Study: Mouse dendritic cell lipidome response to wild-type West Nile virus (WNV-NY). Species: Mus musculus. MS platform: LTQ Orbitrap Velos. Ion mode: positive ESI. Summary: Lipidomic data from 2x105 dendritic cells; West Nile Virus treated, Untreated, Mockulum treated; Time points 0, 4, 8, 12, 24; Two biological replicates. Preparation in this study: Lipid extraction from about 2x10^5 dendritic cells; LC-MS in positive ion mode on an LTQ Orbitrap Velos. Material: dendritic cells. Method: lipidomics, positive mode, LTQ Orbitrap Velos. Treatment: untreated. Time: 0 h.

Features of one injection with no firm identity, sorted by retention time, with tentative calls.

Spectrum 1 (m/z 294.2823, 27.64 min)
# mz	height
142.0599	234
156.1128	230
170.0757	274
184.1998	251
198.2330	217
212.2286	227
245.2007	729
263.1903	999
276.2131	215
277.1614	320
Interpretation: Best ion formula, uncertain: C19H36NO+. This scan alone may not settle the call. Some main peaks are unassigned, so the spectrum may be mixed.

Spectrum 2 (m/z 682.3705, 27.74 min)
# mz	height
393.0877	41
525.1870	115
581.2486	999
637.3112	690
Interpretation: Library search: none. Candidate ion formulas, none certain: C31H56NO15+ (79% of fragment height). Neutral losses: C2H7N to 637.3112.

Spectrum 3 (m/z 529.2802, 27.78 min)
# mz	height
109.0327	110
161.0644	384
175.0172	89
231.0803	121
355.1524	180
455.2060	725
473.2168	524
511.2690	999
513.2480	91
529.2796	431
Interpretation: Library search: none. Candidate ion formulas, none certain: C26H45N2O5S2+ (100% of fragment height). Neutral losses: H2O to 511.2690, C4H8 to 473.2168.

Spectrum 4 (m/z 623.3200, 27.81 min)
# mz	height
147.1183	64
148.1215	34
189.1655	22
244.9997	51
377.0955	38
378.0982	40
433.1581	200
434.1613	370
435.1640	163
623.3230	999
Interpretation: Best ion formula, uncertain: C33H51O7P2+. What was isolated is the M+2 isotope of that ion.

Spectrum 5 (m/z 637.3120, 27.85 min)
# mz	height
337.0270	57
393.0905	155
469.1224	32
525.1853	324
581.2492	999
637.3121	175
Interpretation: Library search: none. Candidate ion formulas, none certain: C29H49O15+ (100% of fragment height). Neutral losses: C4H8 to 581.2492.

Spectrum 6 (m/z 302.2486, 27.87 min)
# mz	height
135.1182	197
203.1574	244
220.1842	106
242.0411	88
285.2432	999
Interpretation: A weak lead: FA 18:2 amide, C18H33NO, [M+Na]+. This ion alone may not settle the call.
Assigned peaks: 135.1182 C10H15+ (C8H18NNaO lost)

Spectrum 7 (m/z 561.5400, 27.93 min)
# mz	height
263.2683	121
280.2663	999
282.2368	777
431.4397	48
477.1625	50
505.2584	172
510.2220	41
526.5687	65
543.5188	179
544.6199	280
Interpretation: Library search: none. Candidate ion formulas, none certain: C36H69N2O2+ (45% of fragment height).

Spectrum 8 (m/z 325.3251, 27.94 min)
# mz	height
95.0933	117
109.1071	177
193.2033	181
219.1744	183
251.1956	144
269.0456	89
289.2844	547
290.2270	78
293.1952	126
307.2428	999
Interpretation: Best ion formula, uncertain: C20H41N2O+. This scan alone may not settle the call. Some main peaks are unassigned, so the spectrum may be mixed.

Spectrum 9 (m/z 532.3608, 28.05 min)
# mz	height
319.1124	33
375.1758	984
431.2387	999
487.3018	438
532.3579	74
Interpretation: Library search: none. Candidate ion formulas, none certain: C38H46NO+ (96% of fragment height). Neutral losses: C2H7N to 487.3018.

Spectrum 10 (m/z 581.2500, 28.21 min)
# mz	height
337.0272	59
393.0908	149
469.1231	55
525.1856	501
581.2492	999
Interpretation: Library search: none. Candidate ion formulas, none certain: C25H41O15+ (95% of fragment height). Neutral losses: C4H8 to 525.1856.

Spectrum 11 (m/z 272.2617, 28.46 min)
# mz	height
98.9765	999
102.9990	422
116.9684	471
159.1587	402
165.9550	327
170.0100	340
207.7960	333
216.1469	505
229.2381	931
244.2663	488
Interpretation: Best ion formula, uncertain: C16H34NO2+.

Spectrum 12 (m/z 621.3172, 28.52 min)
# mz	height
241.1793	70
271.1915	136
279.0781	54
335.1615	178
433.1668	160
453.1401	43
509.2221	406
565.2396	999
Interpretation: Composition C33H51O7P2+; not identified further. This scan alone may not settle the call.

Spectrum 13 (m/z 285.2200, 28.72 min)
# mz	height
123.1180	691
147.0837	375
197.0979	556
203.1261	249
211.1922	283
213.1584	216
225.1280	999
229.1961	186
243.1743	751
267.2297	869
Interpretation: Best ion formula, uncertain: C18H30NaO+. This ion alone may not settle the call. Some main peaks are unassigned, so the spectrum may be mixed.

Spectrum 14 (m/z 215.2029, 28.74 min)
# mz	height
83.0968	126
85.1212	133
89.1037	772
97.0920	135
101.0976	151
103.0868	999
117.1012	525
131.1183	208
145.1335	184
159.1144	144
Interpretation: Composition C13H27O2+; not identified further. This scan alone may not settle the call. Some main peaks are unassigned, so the spectrum may be mixed.

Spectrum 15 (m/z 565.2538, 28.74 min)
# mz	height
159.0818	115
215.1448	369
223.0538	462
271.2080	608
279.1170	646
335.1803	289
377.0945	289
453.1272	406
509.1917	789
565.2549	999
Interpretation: Best ion formula, uncertain: C29H43O7P2+.
Assigned peaks: 159.0818 C11H11O+; 215.1448 C15H19O+; 271.2080 C19H27O+; 377.0945 C15H23O7P2+ (C14H20 lost); 453.1272 C21H27O7P2+ (C8H16 lost); 509.1917 C25H35O7P2+ (C4H8 lost); 565.2549 precursor
